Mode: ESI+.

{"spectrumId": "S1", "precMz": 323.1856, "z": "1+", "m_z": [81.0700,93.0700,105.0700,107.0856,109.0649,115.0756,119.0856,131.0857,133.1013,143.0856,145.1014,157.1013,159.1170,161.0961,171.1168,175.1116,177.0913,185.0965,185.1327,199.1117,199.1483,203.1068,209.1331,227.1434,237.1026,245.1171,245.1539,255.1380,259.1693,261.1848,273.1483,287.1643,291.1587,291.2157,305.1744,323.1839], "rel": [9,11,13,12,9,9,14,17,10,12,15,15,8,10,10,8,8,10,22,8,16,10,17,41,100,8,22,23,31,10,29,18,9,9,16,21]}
Small ions: 171.1168 C13H15+, 159.1170 C12H15+, 157.1013 C12H13+, 145.1014 C11H13+, 143.0856 C11H11+, 133.1013 C10H13+, 131.0857 C10H11+, 119.0856 C9H11+, 115.0756 C6H11O2+, 109.0649 C7H9O+, 107.0856 C8H11+, 105.0700 C8H9+, 93.0700 C7H9+, 81.0700 C6H9+. RT = 7.7 min

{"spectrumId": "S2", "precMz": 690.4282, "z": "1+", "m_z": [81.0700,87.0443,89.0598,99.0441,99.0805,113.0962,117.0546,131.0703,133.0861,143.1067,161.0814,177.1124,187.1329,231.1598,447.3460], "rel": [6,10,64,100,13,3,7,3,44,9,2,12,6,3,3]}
Small ions: 143.1067 C8H15O2+, 133.0861 C6H13O3+, 117.0546 C5H9O3+, 99.0805 C6H11O+, 99.0441 C5H7O2+, 89.0598 C4H9O2+, 87.0443 C4H7O2+, 81.0700 C6H9+. RT = 7.0 min

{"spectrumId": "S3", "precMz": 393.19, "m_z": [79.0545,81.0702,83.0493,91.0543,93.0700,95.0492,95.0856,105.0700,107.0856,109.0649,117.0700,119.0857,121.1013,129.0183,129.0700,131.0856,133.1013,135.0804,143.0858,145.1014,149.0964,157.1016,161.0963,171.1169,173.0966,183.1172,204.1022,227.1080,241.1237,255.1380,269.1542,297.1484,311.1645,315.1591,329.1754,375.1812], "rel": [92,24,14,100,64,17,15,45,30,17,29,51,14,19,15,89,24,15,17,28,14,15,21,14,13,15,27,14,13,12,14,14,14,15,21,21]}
Small ions: 171.1169 C13H15+, 157.1016 C12H13+, 149.0964 C10H13O+, 145.1014 C11H13+, 143.0858 C11H11+, 135.0804 C9H11O+, 133.1013 C10H13+, 131.0856 C10H11+, 129.0700 C10H9+, 129.0183 C5H5O4+, 121.1013 C9H13+, 119.0857 C9H11+, 117.0700 C9H9+, 109.0649 C7H9O+, 107.0856 C8H11+, 105.0700 C8H9+, 95.0856 C7H11+, 95.0492 C6H7O+, 93.0700 C7H9+, 91.0543 C7H7+, 83.0493 C5H7O+, 81.0702 C6H9+, 79.0545 C6H7+. RT = 6.7 min

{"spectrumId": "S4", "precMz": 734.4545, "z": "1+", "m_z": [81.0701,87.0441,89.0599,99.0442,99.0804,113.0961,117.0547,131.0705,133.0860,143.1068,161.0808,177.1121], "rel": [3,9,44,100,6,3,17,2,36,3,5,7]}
Small ions: 133.0860 C6H13O3+, 117.0547 C5H9O3+, 99.0804 C6H11O+, 99.0442 C5H7O2+, 89.0599 C4H9O2+, 87.0441 C4H7O2+. RT = 7.1 min

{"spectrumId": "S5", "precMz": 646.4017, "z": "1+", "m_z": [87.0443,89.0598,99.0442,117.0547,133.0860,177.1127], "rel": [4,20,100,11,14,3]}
Small ions: 133.0860 C6H13O3+, 117.0547 C5H9O3+, 99.0442 C5H7O2+, 89.0598 C4H9O2+. RT = 7.0 min

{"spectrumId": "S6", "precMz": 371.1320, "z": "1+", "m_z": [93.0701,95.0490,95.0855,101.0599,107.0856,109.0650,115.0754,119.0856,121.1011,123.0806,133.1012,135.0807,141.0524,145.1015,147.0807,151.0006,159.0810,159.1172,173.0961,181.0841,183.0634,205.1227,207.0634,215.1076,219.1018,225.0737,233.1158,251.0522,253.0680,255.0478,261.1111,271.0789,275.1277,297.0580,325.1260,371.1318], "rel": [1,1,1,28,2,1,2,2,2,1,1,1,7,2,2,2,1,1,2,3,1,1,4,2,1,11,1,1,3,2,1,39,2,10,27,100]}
Small ions: 101.0599 C5H9O2+. RT = 7.1 min

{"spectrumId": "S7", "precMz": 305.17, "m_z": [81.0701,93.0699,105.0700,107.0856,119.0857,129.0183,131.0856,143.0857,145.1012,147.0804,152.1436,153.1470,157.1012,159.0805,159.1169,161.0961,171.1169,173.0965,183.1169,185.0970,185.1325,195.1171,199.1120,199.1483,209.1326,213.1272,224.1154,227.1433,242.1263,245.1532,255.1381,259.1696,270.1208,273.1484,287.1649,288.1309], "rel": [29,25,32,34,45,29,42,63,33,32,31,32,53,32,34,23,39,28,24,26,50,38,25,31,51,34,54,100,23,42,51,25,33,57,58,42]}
Small ions: 171.1169 C13H15+, 159.1169 C12H15+, 157.1012 C12H13+, 152.1436 C10H18N+, 145.1012 C11H13+, 143.0857 C11H11+, 131.0856 C10H11+, 129.0183 C5H5O4+, 119.0857 C9H11+, 107.0856 C8H11+, 105.0700 C8H9+, 93.0699 C7H9+, 81.0701 C6H9+. RT = 7.4 min

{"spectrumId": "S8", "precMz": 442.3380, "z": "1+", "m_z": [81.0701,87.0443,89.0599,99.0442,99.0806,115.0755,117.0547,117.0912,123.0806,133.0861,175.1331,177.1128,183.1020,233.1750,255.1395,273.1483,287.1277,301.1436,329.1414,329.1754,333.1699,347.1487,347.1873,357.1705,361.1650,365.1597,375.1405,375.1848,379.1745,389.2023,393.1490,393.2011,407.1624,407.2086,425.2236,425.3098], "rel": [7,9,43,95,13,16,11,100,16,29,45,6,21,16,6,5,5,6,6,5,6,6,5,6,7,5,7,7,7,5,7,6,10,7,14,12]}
Small ions: 133.0861 C6H13O3+, 123.0806 C8H11O+, 117.0912 C6H13O2+, 117.0547 C5H9O3+, 115.0755 C6H11O2+, 99.0806 C6H11O+, 99.0442 C5H7O2+, 89.0599 C4H9O2+, 87.0443 C4H7O2+, 81.0701 C6H9+. RT = 7.1 min

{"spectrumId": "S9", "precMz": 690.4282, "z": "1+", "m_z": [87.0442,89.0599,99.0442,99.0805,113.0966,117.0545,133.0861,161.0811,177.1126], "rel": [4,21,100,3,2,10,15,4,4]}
Small ions: 133.0861 C6H13O3+, 117.0545 C5H9O3+, 99.0442 C5H7O2+, 89.0599 C4H9O2+. RT = 7.1 min

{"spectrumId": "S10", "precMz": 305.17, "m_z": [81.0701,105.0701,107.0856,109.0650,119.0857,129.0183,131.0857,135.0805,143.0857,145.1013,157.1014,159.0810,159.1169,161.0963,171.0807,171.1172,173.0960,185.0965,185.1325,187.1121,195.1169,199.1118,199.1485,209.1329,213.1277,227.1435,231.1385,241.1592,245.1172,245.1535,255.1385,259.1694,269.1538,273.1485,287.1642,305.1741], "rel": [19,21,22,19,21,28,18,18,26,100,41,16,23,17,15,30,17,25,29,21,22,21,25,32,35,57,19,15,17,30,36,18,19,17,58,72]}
Small ions: 171.1172 C13H15+, 159.1169 C12H15+, 157.1014 C12H13+, 145.1013 C11H13+, 143.0857 C11H11+, 135.0805 C9H11O+, 131.0857 C10H11+, 129.0183 C5H5O4+, 119.0857 C9H11+, 109.0650 C7H9O+, 107.0856 C8H11+, 105.0701 C8H9+, 81.0701 C6H9+. RT = 7.2 min

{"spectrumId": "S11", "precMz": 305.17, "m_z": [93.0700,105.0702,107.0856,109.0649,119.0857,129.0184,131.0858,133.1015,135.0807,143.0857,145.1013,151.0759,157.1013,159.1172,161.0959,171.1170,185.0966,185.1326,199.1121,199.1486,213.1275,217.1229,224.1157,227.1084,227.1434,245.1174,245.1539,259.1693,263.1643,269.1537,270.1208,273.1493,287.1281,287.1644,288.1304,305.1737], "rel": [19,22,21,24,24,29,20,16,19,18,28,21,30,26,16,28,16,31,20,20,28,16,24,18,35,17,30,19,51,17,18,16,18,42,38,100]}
Reads as calcium adduct ion (CaC13H31NO2S+). Confidence 0.54. RT = 7.3 min

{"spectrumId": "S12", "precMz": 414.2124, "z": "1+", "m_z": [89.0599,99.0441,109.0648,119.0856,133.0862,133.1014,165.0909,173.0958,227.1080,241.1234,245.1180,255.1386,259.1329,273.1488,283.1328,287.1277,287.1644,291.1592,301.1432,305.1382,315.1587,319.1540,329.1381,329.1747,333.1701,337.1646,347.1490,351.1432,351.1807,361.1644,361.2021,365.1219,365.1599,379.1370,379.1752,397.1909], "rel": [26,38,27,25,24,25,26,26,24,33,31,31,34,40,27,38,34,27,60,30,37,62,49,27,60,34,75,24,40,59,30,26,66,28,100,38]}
Small ions: 133.1014 C10H13+, 133.0862 C6H13O3+, 119.0856 C9H11+, 109.0648 C7H9O+, 99.0441 C5H7O2+, 89.0599 C4H9O2+. RT = 6.8 min

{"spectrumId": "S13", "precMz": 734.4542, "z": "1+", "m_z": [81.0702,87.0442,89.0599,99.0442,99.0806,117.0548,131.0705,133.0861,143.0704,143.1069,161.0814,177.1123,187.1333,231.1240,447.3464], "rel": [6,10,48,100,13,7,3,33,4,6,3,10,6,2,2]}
Small ions: 143.1069 C8H15O2+, 133.0861 C6H13O3+, 117.0548 C5H9O3+, 99.0806 C6H11O+, 99.0442 C5H7O2+, 89.0599 C4H9O2+, 87.0442 C4H7O2+, 81.0702 C6H9+. RT = 7.0 min

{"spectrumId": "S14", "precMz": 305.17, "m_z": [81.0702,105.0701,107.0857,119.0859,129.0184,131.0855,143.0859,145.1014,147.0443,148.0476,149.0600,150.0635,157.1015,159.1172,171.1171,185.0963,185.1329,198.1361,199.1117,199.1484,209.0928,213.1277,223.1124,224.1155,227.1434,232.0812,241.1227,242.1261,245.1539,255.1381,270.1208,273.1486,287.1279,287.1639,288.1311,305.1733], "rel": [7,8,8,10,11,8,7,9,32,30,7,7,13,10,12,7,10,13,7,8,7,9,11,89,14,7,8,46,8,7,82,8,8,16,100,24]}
Reads as calcium adduct ion (CaC13H31NO2S+). Confidence 0.52. RT = 7.6 min

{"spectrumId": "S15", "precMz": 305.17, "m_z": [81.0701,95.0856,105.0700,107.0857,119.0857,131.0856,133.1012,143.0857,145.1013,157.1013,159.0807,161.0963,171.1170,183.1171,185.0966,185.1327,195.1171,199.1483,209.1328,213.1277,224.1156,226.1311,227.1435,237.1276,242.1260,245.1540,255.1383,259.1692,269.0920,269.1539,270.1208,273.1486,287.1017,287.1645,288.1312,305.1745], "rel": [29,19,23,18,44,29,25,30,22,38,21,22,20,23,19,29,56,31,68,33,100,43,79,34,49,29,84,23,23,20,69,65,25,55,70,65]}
Small ions: 171.1170 C13H15+, 157.1013 C12H13+, 145.1013 C11H13+, 143.0857 C11H11+, 133.1012 C10H13+, 131.0856 C10H11+, 119.0857 C9H11+, 107.0857 C8H11+, 105.0700 C8H9+, 95.0856 C7H11+, 81.0701 C6H9+. RT = 7.5 min

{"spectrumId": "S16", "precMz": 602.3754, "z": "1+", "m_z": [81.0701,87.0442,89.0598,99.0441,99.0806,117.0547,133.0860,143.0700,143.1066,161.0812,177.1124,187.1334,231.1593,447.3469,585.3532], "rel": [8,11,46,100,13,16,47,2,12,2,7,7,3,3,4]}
Small ions: 143.1066 C8H15O2+, 133.0860 C6H13O3+, 117.0547 C5H9O3+, 99.0806 C6H11O+, 99.0441 C5H7O2+, 89.0598 C4H9O2+, 87.0442 C4H7O2+, 81.0701 C6H9+. RT = 6.8 min

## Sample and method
Source given for the study: environmental samples
Acquired on: Q Exactive
Sample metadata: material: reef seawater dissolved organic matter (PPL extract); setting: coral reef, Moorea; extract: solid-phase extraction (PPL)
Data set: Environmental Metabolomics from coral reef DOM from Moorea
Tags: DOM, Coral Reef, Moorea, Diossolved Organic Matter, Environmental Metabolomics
